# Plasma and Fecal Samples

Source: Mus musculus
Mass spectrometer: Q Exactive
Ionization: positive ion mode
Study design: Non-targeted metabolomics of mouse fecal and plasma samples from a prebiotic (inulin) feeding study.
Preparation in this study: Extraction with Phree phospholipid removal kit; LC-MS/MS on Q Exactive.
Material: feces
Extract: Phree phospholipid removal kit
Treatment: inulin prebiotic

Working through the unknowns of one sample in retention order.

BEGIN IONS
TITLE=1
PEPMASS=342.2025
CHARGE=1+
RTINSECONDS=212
84.0814 40 C5H10N+
86.0971 104 C5H12N+
99.0558 42 C4H7N2O+
112.1125 245 C7H14N+
114.1283 41 C7H16N+
116.0710 729 C5H10NO2+
142.1228 287 C8H16NO+
169.1336 67 C9H17N2O+
173.0922 232 C7H13N2O3+
199.1443 999 C10H19N2O2+
199.1807 53 C11H23N2O+
227.1393 665 C11H19N2O3+
255.1704 780 C13H23N2O3+
342.2018 289 C16H28N3O5+ (precursor)
END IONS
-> Likely formula C16H27N3O5 ([M+H]+, ion C16H28N3O5+).

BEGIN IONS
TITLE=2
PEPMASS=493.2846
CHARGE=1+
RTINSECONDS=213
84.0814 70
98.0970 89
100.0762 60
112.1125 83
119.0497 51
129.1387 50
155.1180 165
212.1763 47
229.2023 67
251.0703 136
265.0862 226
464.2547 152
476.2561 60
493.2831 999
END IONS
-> By mass alone: 129.1387 C7H17N2+, 112.1125 C7H14N+, 100.0762 C5H10NO+, 98.0970 C6H12N+, 84.0814 C5H10N+.

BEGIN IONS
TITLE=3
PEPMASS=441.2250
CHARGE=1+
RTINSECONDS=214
86.0970 85 C5H12N+
112.1125 149 C7H14N+
120.0811 133 C8H10N+
146.0966 301 C10H12N+
198.0916 264 C13H12NO+
246.1127 119 C14H16NO3+
254.1364 251
259.1808 149 C16H23N2O+
264.1233 125 C14H18NO4+
305.1861 836 C17H25N2O3+
357.1811 999 C20H25N2O4+
387.1917 343 C21H27N2O5+
405.2020 386 C21H29N2O6+
423.2125 93 C21H31N2O7+
END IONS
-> Likely formula C21H32N2O8 ([M+H]+, ion C21H33N2O8+). Likely class: Carboxylic acids and derivatives.

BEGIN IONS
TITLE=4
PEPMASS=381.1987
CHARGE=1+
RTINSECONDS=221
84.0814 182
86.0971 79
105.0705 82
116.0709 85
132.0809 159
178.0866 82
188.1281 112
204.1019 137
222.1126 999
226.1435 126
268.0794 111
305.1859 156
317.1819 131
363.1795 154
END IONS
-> By mass alone: 132.0809 C9H10N+, 116.0709 C5H10NO2+, 105.0705 C8H9+, 86.0971 C5H12N+, 84.0814 C5H10N+.

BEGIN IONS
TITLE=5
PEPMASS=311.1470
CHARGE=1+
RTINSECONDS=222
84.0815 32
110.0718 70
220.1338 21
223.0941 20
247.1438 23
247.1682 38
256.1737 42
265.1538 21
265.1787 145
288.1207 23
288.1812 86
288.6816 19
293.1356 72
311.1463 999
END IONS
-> By mass alone: 84.0815 C5H10N+.

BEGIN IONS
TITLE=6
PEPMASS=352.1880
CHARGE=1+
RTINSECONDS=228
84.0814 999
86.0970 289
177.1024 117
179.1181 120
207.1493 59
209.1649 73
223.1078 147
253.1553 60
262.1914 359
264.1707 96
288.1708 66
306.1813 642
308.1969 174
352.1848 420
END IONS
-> By mass alone: 86.0970 C5H12N+, 84.0814 C5H10N+. Formula candidates: C17H26N3O5+ (score 0.30, explains 97%).

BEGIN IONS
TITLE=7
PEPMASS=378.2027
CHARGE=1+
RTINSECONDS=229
84.0815 29 C5H10N+
86.0970 36 C5H12N+
88.0763 36 C4H10NO+
116.0710 45 C5H10NO2+
147.0918 159 C9H11N2+
159.0918 98 C10H11N2+
163.0867 89 C9H11N2O+
175.0868 35 C10H11N2O+
176.0947 29
177.1024 126 C10H13N2O+
203.0817 428 C11H11N2O2+
334.1759 63 C17H24N3O4+
360.1122 42
378.2021 999 C19H28N3O5+ (precursor)
END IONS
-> Ion formula probably C19H28N3O5+. This ion alone may not settle the call.

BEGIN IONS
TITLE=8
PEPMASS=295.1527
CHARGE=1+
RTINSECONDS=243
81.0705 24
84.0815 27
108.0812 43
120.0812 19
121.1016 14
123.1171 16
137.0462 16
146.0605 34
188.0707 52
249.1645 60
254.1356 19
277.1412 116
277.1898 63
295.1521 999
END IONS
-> By mass alone: 137.0462 C5H5N4O+, 123.1171 C9H15+, 121.1016 C9H13+, 120.0812 C8H10N+, 108.0812 C7H10N+, 84.0815 C5H10N+, 81.0705 C6H9+.

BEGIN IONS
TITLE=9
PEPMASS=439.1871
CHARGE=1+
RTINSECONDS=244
86.0971 54 C5H12N+
201.0546 674 C12H9O3+
256.0604 373 C14H10NO4+
265.0861 94 C17H13O3+
291.0651 228 C18H11O4+
296.1031 72
297.1119 69 C18H17O4+
298.1075 136 C17H16NO4+
304.2018 286
322.2122 85
323.0914 999 C19H15O5+
394.1648 94 C23H24NO5+
422.1600 679 C24H24NO6+
439.1862 694 C24H27N2O6+ (precursor)
END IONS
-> Likely formula C24H26N2O6 ([M+H]+, ion C24H27N2O6+).

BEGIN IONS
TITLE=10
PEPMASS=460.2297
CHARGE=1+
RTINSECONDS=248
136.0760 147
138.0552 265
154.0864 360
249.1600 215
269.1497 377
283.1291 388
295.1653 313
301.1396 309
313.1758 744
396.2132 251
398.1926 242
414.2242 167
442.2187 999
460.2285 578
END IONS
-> Losses from the precursor: H2O to 442.2187, CH2O2 to 414.2242, CH2O2 + H2O to 396.2132. Formula candidates: C20H34N3O9+ (score 0.88, explains 100%). The first would be C20H33N3O9 as [M+H]+. Assuming C20H34N3O9+: assigned ions: 442.2187 C20H32N3O8+, 414.2242 C19H32N3O7+, 398.1926 C18H28N3O7+, 396.2132 C19H30N3O6+, 313.1758 C15H25N2O5+, 301.1396 C13H21N2O6+, 295.1653 C15H23N2O4+, 283.1291 C13H19N2O5+, 269.1497 C13H21N2O4+, 249.1600 C14H21N2O2+, 154.0864 C8H12NO2+, 138.0552 C7H8NO2+, 136.0760 C8H10NO+.

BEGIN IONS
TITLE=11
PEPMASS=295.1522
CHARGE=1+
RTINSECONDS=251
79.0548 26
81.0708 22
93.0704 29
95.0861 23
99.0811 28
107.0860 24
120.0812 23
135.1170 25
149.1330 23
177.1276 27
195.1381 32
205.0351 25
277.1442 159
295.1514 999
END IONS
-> By mass alone: 149.1330 C11H17+, 135.1170 C10H15+, 120.0812 C8H10N+, 107.0860 C8H11+, 99.0811 C6H11O+, 95.0861 C7H11+, 93.0704 C7H9+, 81.0708 C6H9+, 79.0548 C6H7+.

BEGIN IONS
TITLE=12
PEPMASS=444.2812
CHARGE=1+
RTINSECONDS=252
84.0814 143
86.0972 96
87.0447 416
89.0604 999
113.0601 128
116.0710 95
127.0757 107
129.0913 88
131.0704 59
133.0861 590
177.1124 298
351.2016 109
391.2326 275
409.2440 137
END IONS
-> Losses from the precursor: H2O + NH3 to 409.2440. Formula candidates: C19H42NO10+ (score 0.78, explains 95%). Assuming C19H42NO10+: assigned ions: 409.2440 C19H37O9+, 391.2326 C19H35O8+, 351.2016 C16H31O8+, 177.1124 C8H17O4+, 133.0861 C6H13O3+, 131.0704 C6H11O3+, 129.0913 C7H13O2+, 127.0757 C7H11O2+, 113.0601 C6H9O2+, 89.0604 C4H9O2+, 87.0447 C4H7O2+.

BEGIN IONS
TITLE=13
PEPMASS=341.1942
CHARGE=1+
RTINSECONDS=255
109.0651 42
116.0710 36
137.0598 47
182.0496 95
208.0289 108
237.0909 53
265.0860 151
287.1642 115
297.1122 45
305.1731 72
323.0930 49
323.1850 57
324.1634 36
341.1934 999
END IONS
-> Likely metal adduct ion.

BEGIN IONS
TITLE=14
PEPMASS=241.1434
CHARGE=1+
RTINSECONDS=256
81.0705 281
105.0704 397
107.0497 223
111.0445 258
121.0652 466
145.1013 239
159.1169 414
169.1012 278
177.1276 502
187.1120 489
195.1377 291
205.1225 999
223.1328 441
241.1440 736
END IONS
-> Losses from the precursor: H2O to 223.1328, 2 H2O to 205.1225, 3 H2O to 187.1120, CH2O2 + H2O to 177.1276. By mass alone: 121.0652 C8H9O+, 111.0445 C6H7O2+, 107.0497 C7H7O+, 105.0704 C8H9+, 81.0705 C6H9+.

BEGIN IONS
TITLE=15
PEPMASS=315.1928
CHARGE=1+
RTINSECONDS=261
84.0814 999 C5H10N+
86.0971 84 C5H12N+
110.0969 417 C7H12N+
112.1125 367 C7H14N+
127.1232 183 C7H15N2+
130.0865 155 C6H12NO2+
136.0759 106 C8H10NO+
154.0864 106 C8H12NO2+
156.1021 179 C8H14NO2+
173.1286 189 C8H17N2O2+
182.1542 107 C11H20NO+
199.1079 200 C9H15N2O3+
227.2119 100 C13H27N2O+
271.2016 357 C14H27N2O3+
END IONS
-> Ion formula probably C15H27N2O5+. A better scan would help confirm this.
